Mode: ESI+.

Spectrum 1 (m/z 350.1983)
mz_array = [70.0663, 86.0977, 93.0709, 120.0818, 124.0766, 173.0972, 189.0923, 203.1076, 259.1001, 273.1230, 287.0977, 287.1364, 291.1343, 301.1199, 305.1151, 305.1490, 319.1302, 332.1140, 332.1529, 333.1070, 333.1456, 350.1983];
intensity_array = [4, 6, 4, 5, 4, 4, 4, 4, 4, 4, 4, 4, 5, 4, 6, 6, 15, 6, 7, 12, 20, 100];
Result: Ion formula probably C19H28NO5+. A better scan would help confirm this. RT = 227 s

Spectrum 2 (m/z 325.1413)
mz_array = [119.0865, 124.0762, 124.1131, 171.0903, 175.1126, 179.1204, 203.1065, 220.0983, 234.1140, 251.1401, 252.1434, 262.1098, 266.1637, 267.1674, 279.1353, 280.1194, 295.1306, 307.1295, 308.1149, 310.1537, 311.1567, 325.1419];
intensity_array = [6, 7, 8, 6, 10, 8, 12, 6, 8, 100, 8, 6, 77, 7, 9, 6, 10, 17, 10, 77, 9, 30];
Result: Ion formula probably C15H21N2O6+. RT = 227 s

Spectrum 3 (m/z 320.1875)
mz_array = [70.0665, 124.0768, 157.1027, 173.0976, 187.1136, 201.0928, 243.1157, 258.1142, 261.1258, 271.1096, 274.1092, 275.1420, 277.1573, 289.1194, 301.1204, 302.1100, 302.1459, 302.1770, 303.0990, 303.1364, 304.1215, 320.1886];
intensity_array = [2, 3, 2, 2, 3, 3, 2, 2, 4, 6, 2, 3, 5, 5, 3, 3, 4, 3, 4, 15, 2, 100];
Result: Ion formula probably C18H26NO4+. A better scan would help confirm this. RT = 227 s

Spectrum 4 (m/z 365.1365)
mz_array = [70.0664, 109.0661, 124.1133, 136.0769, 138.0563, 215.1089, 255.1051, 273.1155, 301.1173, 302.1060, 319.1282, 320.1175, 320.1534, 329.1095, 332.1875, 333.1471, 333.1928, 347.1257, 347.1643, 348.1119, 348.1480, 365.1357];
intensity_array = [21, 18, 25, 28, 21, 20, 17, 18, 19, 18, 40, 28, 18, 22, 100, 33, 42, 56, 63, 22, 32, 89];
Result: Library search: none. No formula scored well. Losses from the precursor: H2O to 347.1257. Fragments with one fitting formula: 138.0563 C7H8NO2+, 136.0769 C8H10NO+, 124.1133 C8H14N+, 109.0661 C7H9O+, 70.0664 C4H8N+. Often a marker: 136.0769 (tyrosine immonium), 70.0664 (proline immonium); isomers are possible. RT = 228 s

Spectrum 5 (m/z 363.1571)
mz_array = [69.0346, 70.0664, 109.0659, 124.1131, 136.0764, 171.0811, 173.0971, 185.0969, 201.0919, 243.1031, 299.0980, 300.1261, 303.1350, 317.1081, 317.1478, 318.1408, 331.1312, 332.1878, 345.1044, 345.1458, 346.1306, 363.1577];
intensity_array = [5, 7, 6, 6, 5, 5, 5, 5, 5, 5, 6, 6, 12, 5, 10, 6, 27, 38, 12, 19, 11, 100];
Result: Ion formula probably C18H23N2O6+. A better scan would help confirm this. Estimated probability 0.78. RT = 228 s.
Peaks:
  m/z 363.1577 C18H23N2O6+ (precursor)
  m/z 346.1306 C18H20NO6+
  m/z 345.1458 C18H21N2O5+
  m/z 331.1312 C17H19N2O5+
  m/z 303.1350 C16H19N2O4+
  m/z 300.1261 C17H18NO4+
  m/z 243.1031 C15H15O3+
  m/z 201.0919 C13H13O2+
  m/z 185.0969 C13H13O+
  m/z 173.0971 C12H13O+
  m/z 171.0811 C12H11O+
  m/z 136.0764 C8H10NO+
  m/z 124.1131 C8H14N+
  m/z 109.0659 C7H9O+
  m/z 70.0664 C4H8N+
  m/z 69.0346 C4H5O+

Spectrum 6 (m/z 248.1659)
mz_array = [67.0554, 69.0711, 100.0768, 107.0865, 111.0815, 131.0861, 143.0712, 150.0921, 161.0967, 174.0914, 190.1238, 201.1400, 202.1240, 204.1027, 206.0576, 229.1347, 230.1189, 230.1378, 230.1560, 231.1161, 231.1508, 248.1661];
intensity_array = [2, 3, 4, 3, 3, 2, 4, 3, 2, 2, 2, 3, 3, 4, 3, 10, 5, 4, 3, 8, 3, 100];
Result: Ion formula probably C15H22NO2+. Estimated probability 0.84. RT = 228 s.
Peaks:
  m/z 248.1661 C15H22NO2+ (precursor)
  m/z 230.1560 C15H20NO+
  m/z 204.1027 C12H14NO2+
  m/z 202.1240 C13H16NO+
  m/z 190.1238 C12H16NO+
  m/z 174.0914 C11H12NO+
  m/z 161.0967 C11H13O+
  m/z 150.0921 C9H12NO+
  m/z 131.0861 C10H11+
  m/z 111.0815 C7H11O+
  m/z 107.0865 C8H11+
  m/z 100.0768 C5H10NO+
  m/z 69.0711 C5H9+
  m/z 67.0554 C5H7+

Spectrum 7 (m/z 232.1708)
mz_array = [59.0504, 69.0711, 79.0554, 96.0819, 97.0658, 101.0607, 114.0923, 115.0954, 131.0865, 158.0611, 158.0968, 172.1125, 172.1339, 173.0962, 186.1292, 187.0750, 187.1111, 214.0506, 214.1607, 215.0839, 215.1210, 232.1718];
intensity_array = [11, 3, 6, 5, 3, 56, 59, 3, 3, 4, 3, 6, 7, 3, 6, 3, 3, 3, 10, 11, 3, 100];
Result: Ion formula probably C15H22NO+. Estimated probability 0.84. RT = 229 s.
Peaks:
  m/z 232.1718 C15H22NO+ (precursor)
  m/z 214.1607 C15H20N+
  m/z 186.1292 C13H16N+
  m/z 173.0962 C12H13O+
  m/z 172.1125 C12H14N+
  m/z 158.0968 C11H12N+
  m/z 131.0865 C10H11+
  m/z 114.0923 C6H12NO+
  m/z 97.0658 C6H9O+
  m/z 96.0819 C6H10N+
  m/z 79.0554 C6H7+
  m/z 69.0711 C5H9+
  m/z 59.0504 C3H7O+

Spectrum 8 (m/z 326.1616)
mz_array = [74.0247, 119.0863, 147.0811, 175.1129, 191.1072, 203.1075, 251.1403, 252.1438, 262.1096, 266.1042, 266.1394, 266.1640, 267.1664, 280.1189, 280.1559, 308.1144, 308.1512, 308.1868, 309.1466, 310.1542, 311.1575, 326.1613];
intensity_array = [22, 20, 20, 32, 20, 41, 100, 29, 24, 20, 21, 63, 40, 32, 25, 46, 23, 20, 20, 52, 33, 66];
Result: C16H24NO6+; most likely C16H23NO6 as [M+H]+. No structure assigned. Estimated probability 0.78. RT = 230 s.
Peaks:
  m/z 326.1613 C16H24NO6+ (precursor)
  m/z 308.1512 C16H22NO5+
  m/z 280.1559 C15H22NO4+
  m/z 280.1189 C14H18NO5+
  m/z 266.1394 C14H20NO4+
  m/z 266.1042 C13H16NO5+
  m/z 262.1096 C14H16NO4+
  m/z 203.1075 C13H15O2+
  m/z 191.1072 C12H15O2+
  m/z 175.1129 C12H15O+
  m/z 147.0811 C10H11O+
  m/z 119.0863 C9H11+
  m/z 74.0247 C2H4NO2+

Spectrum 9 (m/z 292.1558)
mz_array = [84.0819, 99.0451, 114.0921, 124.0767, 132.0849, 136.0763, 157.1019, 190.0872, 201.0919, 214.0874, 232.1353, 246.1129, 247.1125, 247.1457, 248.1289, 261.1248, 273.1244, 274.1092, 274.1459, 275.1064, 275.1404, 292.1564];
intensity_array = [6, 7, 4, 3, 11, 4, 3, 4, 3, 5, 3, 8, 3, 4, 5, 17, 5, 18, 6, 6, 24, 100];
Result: Ion formula probably C16H22NO4+. RT = 231 s

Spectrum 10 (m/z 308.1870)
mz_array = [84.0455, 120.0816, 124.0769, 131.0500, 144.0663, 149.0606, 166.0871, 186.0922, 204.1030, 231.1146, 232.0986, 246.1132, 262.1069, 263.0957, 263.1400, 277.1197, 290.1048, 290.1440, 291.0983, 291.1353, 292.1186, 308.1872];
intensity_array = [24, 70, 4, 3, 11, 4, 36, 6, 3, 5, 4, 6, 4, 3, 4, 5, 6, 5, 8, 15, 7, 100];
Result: C17H26NO4+; most likely C17H25NO4 as [M+H]+. No structure assigned. Estimated probability 0.81. RT = 231 s.
Peaks:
  m/z 308.1872 C17H26NO4+ (precursor)
  m/z 246.1132 C14H16NO3+
  m/z 204.1030 C12H14NO2+
  m/z 166.0871 C9H12NO2+
  m/z 149.0606 C9H9O2+
  m/z 144.0663 C6H10NO3+
  m/z 131.0500 C9H7O+
  m/z 124.0769 C7H10NO+
  m/z 120.0816 C8H10N+
  m/z 84.0455 C4H6NO+

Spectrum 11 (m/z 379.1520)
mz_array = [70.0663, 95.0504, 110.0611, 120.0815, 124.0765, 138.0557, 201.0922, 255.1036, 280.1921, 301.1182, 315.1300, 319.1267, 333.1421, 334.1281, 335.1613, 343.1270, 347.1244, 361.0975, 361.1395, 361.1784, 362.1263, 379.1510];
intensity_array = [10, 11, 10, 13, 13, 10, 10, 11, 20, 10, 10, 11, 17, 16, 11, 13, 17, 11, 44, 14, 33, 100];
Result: Ion formula probably C18H23N2O7+. This spectrum alone may not be enough to confirm it. Estimated probability 0.56. RT = 231 s.
Peaks:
  m/z 379.1510 C18H23N2O7+ (precursor)
  m/z 362.1263 C18H20NO7+
  m/z 361.1395 C18H21N2O6+
  m/z 347.1244 C17H19N2O6+
  m/z 335.1613 C17H23N2O5+
  m/z 301.1182 C13H19NO7+•
  m/z 255.1036 C16H15O3+
  m/z 201.0922 C13H13O2+
  m/z 138.0557 C7H8NO2+
  m/z 124.0765 C7H10NO+
  m/z 120.0815 C8H10N+
  m/z 110.0611 C6H8NO+
  m/z 95.0504 C6H7O+
  m/z 70.0663 C4H8N+

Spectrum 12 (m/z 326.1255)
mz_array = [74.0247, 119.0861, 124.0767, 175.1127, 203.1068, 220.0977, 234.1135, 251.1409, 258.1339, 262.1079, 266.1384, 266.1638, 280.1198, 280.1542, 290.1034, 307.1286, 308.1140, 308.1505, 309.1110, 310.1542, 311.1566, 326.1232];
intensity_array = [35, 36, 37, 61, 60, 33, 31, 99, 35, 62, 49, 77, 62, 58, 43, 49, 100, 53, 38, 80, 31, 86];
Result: Ion formula probably C15H20NO7+. A better scan would help confirm this. Estimated probability 0.72. RT = 232 s.
Peaks:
  m/z 326.1232 C15H20NO7+ (precursor)
  m/z 308.1140 C15H18NO6+
  m/z 290.1034 C15H16NO5+
  m/z 280.1198 C14H18NO5+
  m/z 262.1079 C14H16NO4+
  m/z 234.1135 C13H16NO3+
  m/z 220.0977 C12H14NO3+
  m/z 203.1068 C13H15O2+
  m/z 175.1127 C12H15O+
  m/z 124.0767 C7H10NO+
  m/z 119.0861 C9H11+
  m/z 74.0247 C2H4NO2+

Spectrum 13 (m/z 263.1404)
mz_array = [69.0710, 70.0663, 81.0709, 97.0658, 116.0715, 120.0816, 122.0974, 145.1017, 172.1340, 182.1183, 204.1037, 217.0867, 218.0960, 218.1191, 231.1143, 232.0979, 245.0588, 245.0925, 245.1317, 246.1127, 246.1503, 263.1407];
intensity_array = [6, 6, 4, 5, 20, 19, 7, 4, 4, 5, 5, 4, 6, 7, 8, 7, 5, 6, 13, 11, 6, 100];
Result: C14H19N2O3+; most likely C14H18N2O3 as [M+H]+. No structure assigned. Estimated probability 0.81. RT = 232 s.
Peaks:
  m/z 263.1407 C14H19N2O3+ (precursor)
  m/z 246.1127 C14H16NO3+
  m/z 232.0979 C13H14NO3+
  m/z 231.1143 C13H15N2O2+
  m/z 218.1191 C13H16NO2+
  m/z 218.0960 C13H14O3+•
  m/z 217.0867 C13H13O3+
  m/z 204.1037 C12H14NO2+
  m/z 182.1183 C10H16NO2+
  m/z 145.1017 C11H13+
  m/z 122.0974 C8H12N+
  m/z 120.0816 C8H10N+
  m/z 116.0715 C5H10NO2+
  m/z 97.0658 C6H9O+
  m/z 81.0709 C6H9+
  m/z 70.0663 C4H8N+
  m/z 69.0710 C5H9+

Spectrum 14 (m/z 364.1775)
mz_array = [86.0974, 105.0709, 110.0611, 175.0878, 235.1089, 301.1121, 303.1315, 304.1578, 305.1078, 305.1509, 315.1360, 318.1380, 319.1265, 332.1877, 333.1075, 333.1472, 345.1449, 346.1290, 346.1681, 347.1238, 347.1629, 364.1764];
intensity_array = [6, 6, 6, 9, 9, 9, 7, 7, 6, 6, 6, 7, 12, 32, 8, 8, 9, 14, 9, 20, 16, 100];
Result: Probably not a sample metabolite as such: calcium adduct ion, CaC16H31NO4Na+. Estimated probability 0.64. RT = 233 s

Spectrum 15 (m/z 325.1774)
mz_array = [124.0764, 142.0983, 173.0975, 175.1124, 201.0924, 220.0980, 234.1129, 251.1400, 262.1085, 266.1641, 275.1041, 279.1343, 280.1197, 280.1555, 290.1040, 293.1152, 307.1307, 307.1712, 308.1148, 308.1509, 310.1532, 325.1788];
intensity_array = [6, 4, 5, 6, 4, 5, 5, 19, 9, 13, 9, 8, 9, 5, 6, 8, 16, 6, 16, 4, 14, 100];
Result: Ion formula probably C16H25N2O5+. Estimated probability 0.69. RT = 233 s.
Peaks:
  m/z 325.1788 C16H25N2O5+ (precursor)
  m/z 310.1532 C15H22N2O5+•
  m/z 308.1509 C16H22NO5+
  m/z 280.1555 C15H22NO4+
  m/z 280.1197 C14H18NO5+
  m/z 279.1343 C14H19N2O4+
  m/z 266.1641 C14H22N2O3+•
  m/z 262.1085 C14H16NO4+
  m/z 251.1400 C13H19N2O3+
  m/z 234.1129 C13H16NO3+
  m/z 220.0980 C12H14NO3+
  m/z 201.0924 C13H13O2+
  m/z 175.1124 C12H15O+
  m/z 173.0975 C12H13O+
  m/z 124.0764 C7H10NO+

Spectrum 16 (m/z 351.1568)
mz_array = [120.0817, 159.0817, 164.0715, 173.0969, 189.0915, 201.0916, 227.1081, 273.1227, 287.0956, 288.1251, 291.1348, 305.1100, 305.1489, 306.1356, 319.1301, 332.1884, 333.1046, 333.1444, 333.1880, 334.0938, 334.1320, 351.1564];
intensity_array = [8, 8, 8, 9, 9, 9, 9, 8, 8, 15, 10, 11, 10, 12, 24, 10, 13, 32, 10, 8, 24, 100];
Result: Ion formula probably C17H23N2O6+. Estimated probability 0.59. RT = 235 s.
Peaks:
  m/z 351.1564 C17H23N2O6+ (precursor)
  m/z 334.1320 C17H20NO6+
  m/z 319.1301 C16H19N2O5+
  m/z 306.1356 C16H20NO5+
  m/z 291.1348 C15H19N2O4+
  m/z 288.1251 C16H18NO4+
  m/z 273.1227 C12H19NO6+•
  m/z 227.1081 C15H15O2+
  m/z 201.0916 C13H13O2+
  m/z 189.0915 C12H13O2+
  m/z 173.0969 C12H13O+
  m/z 164.0715 C9H10NO2+
  m/z 159.0817 C11H11O+
  m/z 120.0817 C8H10N+

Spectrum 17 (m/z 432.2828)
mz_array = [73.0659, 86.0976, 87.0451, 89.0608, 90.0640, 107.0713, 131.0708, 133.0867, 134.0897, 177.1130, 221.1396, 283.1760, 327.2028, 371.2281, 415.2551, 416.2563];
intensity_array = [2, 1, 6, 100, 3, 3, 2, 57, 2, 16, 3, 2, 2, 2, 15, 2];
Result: [M+NH4]+ of C18H38O10, probably Nonaethylene glycol, OCCOCCOCCOCCOCCOCCOCCOCCOCCO. Class: Organooxygen compounds. Estimated probability 0.88. RT = 235 s.
Candidates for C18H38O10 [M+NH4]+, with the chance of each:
  Nonaethylene glycol, OCCOCCOCCOCCOCCOCCOCCOCCOCCO 0.88
  something else 0.12
Peaks:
  m/z 415.2551 C18H39O10+
  m/z 177.1130 C8H17O4+ from *CCOCCOCCOCCO
  m/z 89.0608 C4H9O2+ from *CCOCCO
  m/z 87.0451 C4H7O2+

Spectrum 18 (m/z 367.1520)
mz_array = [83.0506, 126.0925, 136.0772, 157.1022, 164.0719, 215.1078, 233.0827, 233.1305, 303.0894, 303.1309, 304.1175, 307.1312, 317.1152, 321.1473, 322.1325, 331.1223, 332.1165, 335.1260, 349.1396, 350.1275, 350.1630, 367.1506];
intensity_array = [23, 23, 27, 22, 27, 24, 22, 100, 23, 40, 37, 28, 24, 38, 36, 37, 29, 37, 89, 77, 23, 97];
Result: C17H23N2O7+; most likely C17H22N2O7 as [M+H]+. No structure assigned. Estimated probability 0.83. RT = 236 s.
Peaks:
  m/z 367.1506 C17H23N2O7+ (precursor)
  m/z 350.1275 C17H20NO7+
  m/z 349.1396 C17H21N2O6+
  m/z 335.1260 C16H19N2O6+
  m/z 332.1165 C17H18NO6+
  m/z 321.1473 C16H21N2O5+
  m/z 317.1152 C16H17N2O5+
  m/z 307.1312 C15H19N2O5+
  m/z 303.0894 C16H15O6+
  m/z 233.1305 C13H17N2O2+
  m/z 233.0827 C13H13O4+
  m/z 215.1078 C14H15O2+
  m/z 164.0719 C9H10NO2+
  m/z 157.1022 C12H13+
  m/z 136.0772 C8H10NO+
  m/z 126.0925 C7H12NO+

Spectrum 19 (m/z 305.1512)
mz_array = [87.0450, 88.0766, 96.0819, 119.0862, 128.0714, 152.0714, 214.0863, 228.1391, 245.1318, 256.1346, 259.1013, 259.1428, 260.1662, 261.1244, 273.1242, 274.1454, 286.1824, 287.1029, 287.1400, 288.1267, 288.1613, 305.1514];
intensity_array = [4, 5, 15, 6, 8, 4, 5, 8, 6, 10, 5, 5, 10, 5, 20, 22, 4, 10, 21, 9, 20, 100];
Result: C16H21N2O4+; most likely C16H20N2O4 as [M+H]+. No structure assigned. Estimated probability 0.73. RT = 236 s.
Candidates, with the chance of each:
  Tomaymycin, CC=C1CC2C(OC)Nc3cc(O)c(OC)cc3C(=O)N2C1 as [M+H]+ 0.27
  Lycorine, OC1C=C2CCN3Cc4cc5c(cc4C(C1O)C23)OCO5 as [M+NH4]+ 0.05
  something else 0.68
Peaks:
  m/z 305.1514 C16H21N2O4+ (precursor)
  m/z 287.1400 C16H19N2O3+
  m/z 273.1242 C15H17N2O3+
  m/z 261.1244 C14H17N2O3+
  m/z 228.1391 C15H18NO+
  m/z 214.0863 C13H12NO2+
  m/z 152.0714 C8H10NO2+
  m/z 128.0714 C6H10NO2+
  m/z 119.0862 C9H11+
  m/z 96.0819 C6H10N+
  m/z 88.0766 C4H10NO+
  m/z 87.0450 C4H7O2+

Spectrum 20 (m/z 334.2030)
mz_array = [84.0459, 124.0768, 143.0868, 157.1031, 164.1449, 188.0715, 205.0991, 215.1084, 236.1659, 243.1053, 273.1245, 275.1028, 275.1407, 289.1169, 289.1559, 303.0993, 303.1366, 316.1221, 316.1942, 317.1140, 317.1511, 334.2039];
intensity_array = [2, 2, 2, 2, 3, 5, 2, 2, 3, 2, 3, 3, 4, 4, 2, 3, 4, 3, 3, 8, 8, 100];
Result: Ion formula probably C19H28NO4+. RT = 237 s

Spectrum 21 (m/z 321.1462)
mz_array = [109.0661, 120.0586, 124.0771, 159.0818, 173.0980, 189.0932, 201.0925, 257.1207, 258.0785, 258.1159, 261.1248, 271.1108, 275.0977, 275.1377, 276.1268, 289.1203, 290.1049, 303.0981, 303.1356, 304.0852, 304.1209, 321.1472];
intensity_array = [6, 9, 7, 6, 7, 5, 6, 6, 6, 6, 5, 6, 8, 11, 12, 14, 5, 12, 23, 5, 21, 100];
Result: C16H21N2O5+; most likely C16H20N2O5 as [M+H]+. No structure assigned. Estimated probability 0.75. RT = 237 s.
Peaks:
  m/z 321.1472 C16H21N2O5+ (precursor)
  m/z 304.1209 C16H18NO5+
  m/z 303.1356 C16H19N2O4+
  m/z 290.1049 C15H16NO5+
  m/z 289.1203 C15H17N2O4+
  m/z 271.1108 C15H15N2O3+
  m/z 261.1248 C14H17N2O3+
  m/z 258.0785 C14H12NO4+
  m/z 201.0925 C13H13O2+
  m/z 189.0932 C12H13O2+
  m/z 173.0980 C12H13O+
  m/z 159.0818 C11H11O+
  m/z 124.0771 C7H10NO+
  m/z 120.0586 C8H8O+•
  m/z 109.0661 C7H9O+

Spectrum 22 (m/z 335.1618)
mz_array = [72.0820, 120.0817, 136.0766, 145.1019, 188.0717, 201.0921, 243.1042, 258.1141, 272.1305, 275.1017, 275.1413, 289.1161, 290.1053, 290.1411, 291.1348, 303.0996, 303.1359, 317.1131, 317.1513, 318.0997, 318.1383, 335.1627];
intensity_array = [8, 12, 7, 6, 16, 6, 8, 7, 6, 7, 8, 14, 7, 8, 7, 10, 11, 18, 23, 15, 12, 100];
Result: Ion formula probably C17H23N2O5+. Estimated probability 0.81. RT = 238 s.
Peaks:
  m/z 335.1627 C17H23N2O5+ (precursor)
  m/z 317.1513 C17H21N2O4+
  m/z 303.1359 C16H19N2O4+
  m/z 291.1348 C15H19N2O4+
  m/z 290.1411 C16H20NO4+
  m/z 290.1053 C15H16NO5+
  m/z 275.1413 C15H19N2O3+
  m/z 272.1305 C16H18NO3+
  m/z 258.1141 C15H16NO3+
  m/z 243.1042 C15H15O3+
  m/z 201.0921 C13H13O2+
  m/z 188.0717 C11H10NO2+
  m/z 145.1019 C11H13+
  m/z 136.0766 C8H10NO+
  m/z 120.0817 C8H10N+
  m/z 72.0820 C4H10N+

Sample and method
Source given for the study: environmental samples
Study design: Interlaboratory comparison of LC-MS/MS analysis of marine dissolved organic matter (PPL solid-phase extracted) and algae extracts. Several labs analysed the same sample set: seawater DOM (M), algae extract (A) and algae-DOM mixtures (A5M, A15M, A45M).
Material: algae extract 45% in marine DOM
Method: laboratory 12
Extract: PPL solid-phase extraction
Study: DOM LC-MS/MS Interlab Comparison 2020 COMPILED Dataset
